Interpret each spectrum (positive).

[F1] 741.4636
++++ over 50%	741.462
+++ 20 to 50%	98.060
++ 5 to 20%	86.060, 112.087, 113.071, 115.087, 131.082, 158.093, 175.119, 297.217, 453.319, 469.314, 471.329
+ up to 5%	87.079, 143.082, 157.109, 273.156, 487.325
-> Low-mass fragments fit 143.082 C6H11N2O2+, 131.082 C5H11N2O2+, 115.087 C5H11N2O+, 113.071 C5H9N2O+, 86.060 C4H8NO+. Observed at 198 s.

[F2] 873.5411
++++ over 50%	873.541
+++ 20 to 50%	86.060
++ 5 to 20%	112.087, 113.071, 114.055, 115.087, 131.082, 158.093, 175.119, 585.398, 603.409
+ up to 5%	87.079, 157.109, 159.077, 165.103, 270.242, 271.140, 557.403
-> Low-mass fragments fit 165.103 C9H13N2O+, 131.082 C5H11N2O2+, 115.087 C5H11N2O+, 114.055 C5H8NO2+, 113.071 C5H9N2O+, 86.060 C4H8NO+. Observed at 188 s.

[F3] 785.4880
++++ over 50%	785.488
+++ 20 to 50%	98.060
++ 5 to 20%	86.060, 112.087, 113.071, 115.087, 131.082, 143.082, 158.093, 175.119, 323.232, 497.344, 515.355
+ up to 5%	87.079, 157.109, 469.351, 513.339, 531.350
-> Tentative composition C35H65N10O10+. Observed at 168 s.
Peak formulas, by exact mass: 86.060 C4H8NO+ | 98.060 C5H8NO+ | 112.087 C5H10N3+ | 113.071 C5H9N2O+ | 115.087 C5H11N2O+ | 131.082 C5H11N2O2+ | 143.082 C6H11N2O2+ | 157.109 C6H13N4O+ | 158.093 C6H12N3O2+ | 175.119 C6H15N4O2+ | 323.232 C18H31N2O3+ | 785.488 C35H65N10O10+ (precursor)

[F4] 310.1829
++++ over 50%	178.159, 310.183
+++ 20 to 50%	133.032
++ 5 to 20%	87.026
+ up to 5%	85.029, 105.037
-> Formula candidates: C17H28NO2S+, score 0.84. The first would be C17H27NO2S as [M+H]+. Under C17H28NO2S+: fragment formulas: 178.159 C12H20N+, 133.032 C5H9O2S+, 87.026 C4H7S+. Observed at 203 s.

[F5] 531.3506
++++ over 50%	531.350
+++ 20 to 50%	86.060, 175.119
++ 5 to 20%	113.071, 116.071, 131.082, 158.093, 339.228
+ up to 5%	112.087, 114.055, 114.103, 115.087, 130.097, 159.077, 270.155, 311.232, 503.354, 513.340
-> Low-mass fragments fit 131.082 C5H11N2O2+, 130.097 C5H12N3O+, 116.071 C5H10NO2+, 115.087 C5H11N2O+, 114.055 C5H8NO2+, 113.071 C5H9N2O+, 112.087 C5H10N3+, 86.060 C4H8NO+. Formula candidates: C24H47N6O7+, score 0.22. Observed at 173 s.

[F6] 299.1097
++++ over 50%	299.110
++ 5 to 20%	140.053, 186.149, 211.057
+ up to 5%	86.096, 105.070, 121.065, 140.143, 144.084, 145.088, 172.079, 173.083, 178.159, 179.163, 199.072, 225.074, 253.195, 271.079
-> Mass differences fit C2H4 to 271.079. Low-mass fragments fit 105.070 C8H9+, 86.096 C5H12N+. Commonly read as 86.096 (leucine or isoleucine immonium), though other structures fit. Observed at 208 s.

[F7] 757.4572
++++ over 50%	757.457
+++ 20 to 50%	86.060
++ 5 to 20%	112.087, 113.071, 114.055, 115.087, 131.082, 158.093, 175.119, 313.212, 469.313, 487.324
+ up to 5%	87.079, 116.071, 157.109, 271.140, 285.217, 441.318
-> Low-mass fragments fit 131.082 C5H11N2O2+, 116.071 C5H10NO2+, 115.087 C5H11N2O+, 114.055 C5H8NO2+, 113.071 C5H9N2O+, 112.087 C5H10N3+, 86.060 C4H8NO+. Observed at 196 s.

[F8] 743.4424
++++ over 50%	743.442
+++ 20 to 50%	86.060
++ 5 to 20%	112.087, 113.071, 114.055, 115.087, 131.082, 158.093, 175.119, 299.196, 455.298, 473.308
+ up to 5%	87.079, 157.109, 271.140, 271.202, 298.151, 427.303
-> Low-mass fragments fit 131.082 C5H11N2O2+, 115.087 C5H11N2O+, 114.055 C5H8NO2+, 113.071 C5H9N2O+, 112.087 C5H10N3+, 86.060 C4H8NO+. Formula candidates: C36H63N4O12+, score 0.16. Observed at 182 s.

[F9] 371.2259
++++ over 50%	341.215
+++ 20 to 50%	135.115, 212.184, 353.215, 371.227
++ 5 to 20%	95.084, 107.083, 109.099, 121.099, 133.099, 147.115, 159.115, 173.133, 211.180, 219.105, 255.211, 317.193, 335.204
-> Mass differences fit H2O to 353.215, CH2O to 341.215, 2 H2O to 335.204, 3 H2O to 317.193. Low-mass fragments fit 173.133 C13H17+. Formula candidates: C20H35O4S+, score 0.21. Observed at 190 s.

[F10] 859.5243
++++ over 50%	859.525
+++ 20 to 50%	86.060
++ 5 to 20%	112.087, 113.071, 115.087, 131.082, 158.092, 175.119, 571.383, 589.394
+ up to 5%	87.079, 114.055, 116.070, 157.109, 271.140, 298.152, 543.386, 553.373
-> Low-mass fragments fit 158.092 C6H12N3O2+, 131.082 C5H11N2O2+, 116.070 C5H10NO2+, 115.087 C5H11N2O+, 114.055 C5H8NO2+, 113.071 C5H9N2O+, 86.060 C4H8NO+. Observed at 174 s.

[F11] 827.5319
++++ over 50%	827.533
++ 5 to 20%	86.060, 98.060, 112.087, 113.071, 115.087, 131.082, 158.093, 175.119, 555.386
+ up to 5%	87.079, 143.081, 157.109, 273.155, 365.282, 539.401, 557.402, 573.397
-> C38H71N10O10+; most likely C38H70N10O10 as [M+H]+. No structure assigned. Observed at 207 s.
Peak formulas, by exact mass: 86.060 C4H8NO+ | 98.060 C5H8NO+ | 112.087 C5H10N3+ | 113.071 C5H9N2O+ | 115.087 C5H11N2O+ | 131.082 C5H11N2O2+ | 143.081 C6H11N2O2+ | 157.109 C6H13N4O+ | 158.093 C6H12N3O2+ | 175.119 C6H15N4O2+ | 273.155 C11H21N4O4+ | 365.282 C21H37N2O3+ | 827.533 C38H71N10O10+ (precursor)

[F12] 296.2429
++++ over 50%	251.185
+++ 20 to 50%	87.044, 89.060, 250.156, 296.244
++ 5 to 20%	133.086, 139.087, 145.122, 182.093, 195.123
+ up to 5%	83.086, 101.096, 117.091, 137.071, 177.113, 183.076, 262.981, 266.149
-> C14H34NO5+; most likely C14H30O5 as [M+NH4]+. No structure assigned. This scan alone may not settle the call. Observed at 175 s.
Ranked candidates for C14H30O5 [M+NH4]+: 0.32 1-[2-[2-[2-(2-ethoxyethoxy)ethoxy]ethoxy]ethoxy]butane, CCCCOCCOCCOCCOCCOCC | 0.68 none of these
Peak formulas, by exact mass: 87.044 C4H7O2+ | 89.060 C4H9O2+ | 133.086 C6H13O3+ | 145.122 C8H17O2+ | 195.123 C8H19O5+ | 251.185 C12H27O5+ (loss of C2H7N) | 296.244 C14H34NO5+ (precursor)

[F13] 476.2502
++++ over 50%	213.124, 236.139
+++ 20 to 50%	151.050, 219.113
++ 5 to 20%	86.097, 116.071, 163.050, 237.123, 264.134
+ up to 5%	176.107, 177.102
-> Low-mass fragments fit 116.071 C5H10NO2+, 86.097 C5H12N+. Observed at 168 s.

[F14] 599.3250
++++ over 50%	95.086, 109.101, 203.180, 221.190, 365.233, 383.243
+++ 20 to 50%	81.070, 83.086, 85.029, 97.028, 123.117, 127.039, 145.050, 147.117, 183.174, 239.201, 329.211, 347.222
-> C27H51O14+; most likely C27H50O14 as [M+H]+. No structure assigned. Observed at 194 s.
Peak formulas, by exact mass: 81.070 C6H9+ | 83.086 C6H11+ | 85.029 C4H5O2+ | 95.086 C7H11+ | 97.028 C5H5O2+ | 109.101 C8H13+ | 123.117 C9H15+ | 127.039 C6H7O3+ | 145.050 C6H9O4+ | 147.117 C11H15+ | 183.174 C12H23O+ | 203.180 C15H23+ | 221.190 C15H25O+ | 239.201 C15H27O2+ | 329.211 C21H29O3+

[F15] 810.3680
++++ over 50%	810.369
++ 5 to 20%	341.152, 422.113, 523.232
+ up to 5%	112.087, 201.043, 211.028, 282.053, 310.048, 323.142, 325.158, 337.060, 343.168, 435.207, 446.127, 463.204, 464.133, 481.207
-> Low-mass fragments fit 112.087 C5H10N3+. Observed at 194 s.

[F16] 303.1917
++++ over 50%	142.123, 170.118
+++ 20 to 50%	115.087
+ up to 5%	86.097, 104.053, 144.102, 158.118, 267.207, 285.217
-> Tentative composition C14H27N2O5+. Observed at 174 s.
Peak formulas, by exact mass: 115.087 C5H11N2O+ | 142.123 C8H16NO+ | 170.118 C9H16NO2+

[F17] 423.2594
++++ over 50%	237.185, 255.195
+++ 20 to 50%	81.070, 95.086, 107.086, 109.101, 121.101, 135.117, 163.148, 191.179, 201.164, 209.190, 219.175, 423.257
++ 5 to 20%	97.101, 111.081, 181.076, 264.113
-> C20H39O9+; most likely C20H38O9 as [M+H]+. No structure assigned. Another ion of the same compound would help confirm this. Observed at 181 s.
Peak formulas, by exact mass: 81.070 C6H9+ | 95.086 C7H11+ | 97.101 C7H13+ | 107.086 C8H11+ | 109.101 C8H13+ | 111.081 C7H11O+ | 121.101 C9H13+ | 135.117 C10H15+ | 163.148 C12H19+ | 191.179 C14H23+ | 201.164 C15H21+ | 209.190 C14H25O+ | 219.175 C15H23O+ | 255.195 C15H27O3+ | 423.257 C20H39O9+ (precursor)

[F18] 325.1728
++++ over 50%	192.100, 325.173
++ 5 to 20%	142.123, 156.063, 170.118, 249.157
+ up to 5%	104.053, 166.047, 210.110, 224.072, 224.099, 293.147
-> Tentative composition C14H26N2NaO5+. Observed at 174 s.
Peak formulas, by exact mass: 142.123 C8H16NO+ | 156.063 C5H11NNaO3+ | 170.118 C9H16NO2+ | 192.100 C9H15NNaO2+ | 249.157 C12H22N2NaO2+ (loss of C2H4O3) | 325.173 C14H26N2NaO5+ (precursor)

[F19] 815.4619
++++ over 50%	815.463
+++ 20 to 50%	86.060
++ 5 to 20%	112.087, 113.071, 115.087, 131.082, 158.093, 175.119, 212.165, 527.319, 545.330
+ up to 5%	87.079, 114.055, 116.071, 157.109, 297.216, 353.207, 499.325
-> Low-mass fragments fit 131.082 C5H11N2O2+, 116.071 C5H10NO2+, 115.087 C5H11N2O+, 114.055 C5H8NO2+, 113.071 C5H9N2O+, 86.060 C4H8NO+. Observed at 169 s.

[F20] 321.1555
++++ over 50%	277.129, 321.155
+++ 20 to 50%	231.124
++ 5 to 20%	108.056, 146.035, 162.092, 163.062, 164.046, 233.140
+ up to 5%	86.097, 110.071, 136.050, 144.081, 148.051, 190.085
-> Formula candidates: C15H21N4O4+, score 0.45. Observed at 180 s.

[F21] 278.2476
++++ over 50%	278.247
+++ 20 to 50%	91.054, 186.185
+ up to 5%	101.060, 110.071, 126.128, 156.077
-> C18H32NO+; most likely C18H32NO as [M]+. No structure assigned. Class: Benzene and substituted derivatives. Observed at 179 s.
Ranked candidates for C18H32NO [M]+: 0.16 C[N+](C)(CCCCCCCCCO)Cc1ccccc1 (in silico) | 0.84 none of these
Peak formulas, by exact mass: 91.054 C7H7+ | 126.128 C8H16N+ | 186.185 C11H24NO+ (loss of C7H8) | 278.247 C18H32NO+ (precursor)

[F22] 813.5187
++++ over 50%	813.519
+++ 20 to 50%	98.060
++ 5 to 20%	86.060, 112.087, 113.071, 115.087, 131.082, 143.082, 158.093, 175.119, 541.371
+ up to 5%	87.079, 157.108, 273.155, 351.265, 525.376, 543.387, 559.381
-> Tentative composition C37H69N10O10+. Observed at 195 s.
Peak formulas, by exact mass: 86.060 C4H8NO+ | 98.060 C5H8NO+ | 112.087 C5H10N3+ | 113.071 C5H9N2O+ | 115.087 C5H11N2O+ | 131.082 C5H11N2O2+ | 143.082 C6H11N2O2+ | 157.108 C6H13N4O+ | 158.093 C6H12N3O2+ | 175.119 C6H15N4O2+ | 273.155 C11H21N4O4+ | 351.265 C20H35N2O3+ | 813.519 C37H69N10O10+ (precursor)

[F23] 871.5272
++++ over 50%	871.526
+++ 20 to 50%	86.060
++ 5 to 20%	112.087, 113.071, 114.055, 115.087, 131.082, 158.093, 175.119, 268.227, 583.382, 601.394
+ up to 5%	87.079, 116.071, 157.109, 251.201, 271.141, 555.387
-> Low-mass fragments fit 131.082 C5H11N2O2+, 116.071 C5H10NO2+, 115.087 C5H11N2O+, 114.055 C5H8NO2+, 113.071 C5H9N2O+, 86.060 C4H8NO+. Observed at 198 s.

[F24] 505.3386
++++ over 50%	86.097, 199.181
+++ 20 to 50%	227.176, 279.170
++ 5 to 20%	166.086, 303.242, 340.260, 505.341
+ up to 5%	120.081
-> [M+H]+ of C27H44N4O5; a weak lead is CC(C)CC(N)C(=O)NC(CC(C)C)C(=O)NC(CC(C)C)C(=O)NC(Cc1ccccc1)C(=O)O or something close to it. Observed at 200 s.
Ranked candidates for C27H44N4O5 [M+H]+: 0.15 CC(C)CC(N)C(=O)NC(CC(C)C)C(=O)NC(CC(C)C)C(=O)NC(Cc1ccccc1)C(=O)O | 0.06 CCC(C)C(N)C(=O)NC(C(=O)NC(C(=O)NC(Cc1ccccc1)C(=O)O)C(C)CC)C(C)CC | 0.79 none of these
Peak formulas, by exact mass: 86.097 C5H12N+ | 166.086 C9H12NO2+ | 199.181 C11H23N2O+ | 227.176 C12H23N2O2+ | 279.170 C15H23N2O3+ | 303.242 C19H31N2O+ | 340.260 C18H34N3O3+ | 505.341 C27H45N4O5+ (precursor)

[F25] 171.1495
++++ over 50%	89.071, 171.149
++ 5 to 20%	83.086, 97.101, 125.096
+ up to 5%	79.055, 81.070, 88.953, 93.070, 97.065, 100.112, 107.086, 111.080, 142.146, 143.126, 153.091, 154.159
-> C9H19N2O+; most likely C9H18N2O as [M+H]+. No structure assigned. Observed at 169 s.
Ranked candidates for C9H18N2O [M+H]+: 0.24 3-Cyclohexyl-1,1-dimethylurea, CN(C)C(=O)NC1CCCCC1 | 0.05 1-Cyclohexyl-3-ethylurea, CCNC(=O)NC1CCCCC1 | 0.71 none of these
Peak formulas, by exact mass: 83.086 C6H11+ (loss of C3H8N2O) | 89.071 C3H9N2O+ (loss of C6H10) | 97.101 C7H13+ (loss of C2H6N2O) | 100.112 C6H14N+ (loss of C3H5NO) | 107.086 C8H11+ (loss of CH8N2O) | 125.096 C8H13O+ (loss of CH6N2) | 171.149 C9H19N2O+ (precursor)

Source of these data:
Species: Amycolatopsis
Acquired on: Q-Exactive
Preparation in this study: Cell culture extracts analysed by LC-MS/MS on a Q-Exactive instrument.
Study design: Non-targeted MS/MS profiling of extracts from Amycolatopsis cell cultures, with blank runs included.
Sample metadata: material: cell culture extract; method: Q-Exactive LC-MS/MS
Project: Amycolatopsis Extracts
